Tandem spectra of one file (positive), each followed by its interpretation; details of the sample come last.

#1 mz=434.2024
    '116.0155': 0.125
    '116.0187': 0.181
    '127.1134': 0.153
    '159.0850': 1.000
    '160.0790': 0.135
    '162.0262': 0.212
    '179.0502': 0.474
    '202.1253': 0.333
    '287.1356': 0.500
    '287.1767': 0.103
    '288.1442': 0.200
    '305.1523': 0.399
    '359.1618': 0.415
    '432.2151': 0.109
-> Neutral losses: C6H10O4 to 288.1442. By mass alone: 127.1134 C8H15O+. No confident formula. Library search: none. RT = 8.6 min

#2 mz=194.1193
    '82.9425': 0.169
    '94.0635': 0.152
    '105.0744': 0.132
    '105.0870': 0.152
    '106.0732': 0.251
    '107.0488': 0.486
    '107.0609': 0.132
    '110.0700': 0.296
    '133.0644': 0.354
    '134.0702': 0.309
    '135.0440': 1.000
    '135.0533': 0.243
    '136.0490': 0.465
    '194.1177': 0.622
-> Likely formula C11H15NO2 ([M+H]+, ion C11H16NO2+). Much of the strong signal is not assigned to this ion. RT = 9.7 min

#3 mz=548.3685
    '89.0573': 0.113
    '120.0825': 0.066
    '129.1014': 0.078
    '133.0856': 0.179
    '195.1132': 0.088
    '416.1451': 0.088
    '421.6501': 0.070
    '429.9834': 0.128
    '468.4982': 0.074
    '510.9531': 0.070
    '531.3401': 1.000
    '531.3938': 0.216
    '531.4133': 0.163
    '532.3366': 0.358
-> Neutral losses: NH3 to 531.3401. No confident formula. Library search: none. RT = 8.7 min

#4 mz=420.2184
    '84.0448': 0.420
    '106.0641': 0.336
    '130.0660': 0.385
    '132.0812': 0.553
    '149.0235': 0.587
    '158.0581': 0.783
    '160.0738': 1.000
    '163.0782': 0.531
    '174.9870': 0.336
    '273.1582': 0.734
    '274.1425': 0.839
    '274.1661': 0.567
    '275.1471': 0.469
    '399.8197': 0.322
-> Formula candidates: C18H34N3O6S+, score 0.17; C21H30N3O6+, score 0.08. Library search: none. RT = 8.6 min

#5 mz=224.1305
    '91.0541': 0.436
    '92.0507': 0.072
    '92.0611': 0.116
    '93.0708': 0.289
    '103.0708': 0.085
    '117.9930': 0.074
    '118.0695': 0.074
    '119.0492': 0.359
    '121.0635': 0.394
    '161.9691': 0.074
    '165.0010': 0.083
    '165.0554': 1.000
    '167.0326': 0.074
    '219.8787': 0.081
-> Neutral losses: C3H9N to 165.0554. Formula candidates: C12H18NO3+, score 0.61. Top candidate: [M+H]+ of C12H17NO3. If C12H18NO3+: fragment formulas: 165.0554 C9H9O3+, 121.0635 C8H9O+, 119.0492 C8H7O+, 93.0708 C7H9+, 92.0507 C6H6N+, 91.0541 C7H7+. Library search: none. RT = 8.8 min

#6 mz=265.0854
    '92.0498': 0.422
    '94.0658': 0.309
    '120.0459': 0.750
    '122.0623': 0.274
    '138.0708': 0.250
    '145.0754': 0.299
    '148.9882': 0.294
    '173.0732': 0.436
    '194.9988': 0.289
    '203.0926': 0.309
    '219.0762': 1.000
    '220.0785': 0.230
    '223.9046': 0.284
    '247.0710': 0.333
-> Neutral losses: H2O to 247.0710, CH2O2 to 219.0762. By mass alone: 94.0658 C6H8N+. No confident formula. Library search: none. RT = 8.6 min

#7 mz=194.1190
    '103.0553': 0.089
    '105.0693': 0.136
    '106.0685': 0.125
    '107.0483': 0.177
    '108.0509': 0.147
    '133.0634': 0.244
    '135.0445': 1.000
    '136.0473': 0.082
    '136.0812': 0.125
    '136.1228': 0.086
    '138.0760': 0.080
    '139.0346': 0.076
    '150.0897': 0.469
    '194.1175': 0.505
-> Likely formula C11H15NO2 ([M+H]+, ion C11H16NO2+). (p = 0.71). RT = 8.9 min.
Peaks: m/z 103.0553 C8H7+ (loss of C3H9NO2); m/z 105.0693 C8H9+ (loss of C3H7NO2); m/z 107.0483 C7H7O+ (loss of C4H9NO); m/z 133.0634 C9H9O+ (loss of C2H7NO); m/z 135.0445 C8H7O2+ (loss of C3H9N); m/z 150.0897 C9H12NO+ (loss of C2H4O); m/z 194.1175 C11H16NO2+ (precursor)

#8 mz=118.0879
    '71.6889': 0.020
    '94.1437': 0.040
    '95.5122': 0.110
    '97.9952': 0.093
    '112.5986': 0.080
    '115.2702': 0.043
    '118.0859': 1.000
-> Tentative composition C5H12NO2+. This scan alone may not settle the call. RT = 8.7 min
